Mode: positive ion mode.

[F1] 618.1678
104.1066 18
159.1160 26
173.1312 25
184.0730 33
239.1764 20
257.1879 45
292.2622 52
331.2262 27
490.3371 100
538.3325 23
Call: Fragments with one fitting formula: 173.1312 C13H17+, 159.1160 C12H15+, 104.1066 C5H14NO+. RT 7.5 min.

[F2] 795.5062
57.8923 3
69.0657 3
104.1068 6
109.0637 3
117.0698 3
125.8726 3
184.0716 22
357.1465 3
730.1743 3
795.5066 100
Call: Fragments with one fitting formula: 109.0637 C7H9O+, 104.1068 C5H14NO+. RT 9.7 min.

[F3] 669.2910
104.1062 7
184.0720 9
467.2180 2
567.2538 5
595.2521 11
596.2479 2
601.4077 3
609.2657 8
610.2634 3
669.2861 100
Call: Fragments with one fitting formula: 104.1062 C5H14NO+. RT 9.5 min.

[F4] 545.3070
57.0700 59 C4H9+
71.0852 66 C5H11+
81.0695 73 C6H9+
83.0853 72 C6H11+
89.0593 70
124.9990 100
133.0860 78
135.1168 75 C10H15+
169.0254 65 C9H6NaO2+
473.2521 71
Call: Best ion formula, uncertain: C29H46NaO8+. RT 10.5 min.

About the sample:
Source given for the study: environmental samples
Instrument: LTQ Orbitrap Elite
This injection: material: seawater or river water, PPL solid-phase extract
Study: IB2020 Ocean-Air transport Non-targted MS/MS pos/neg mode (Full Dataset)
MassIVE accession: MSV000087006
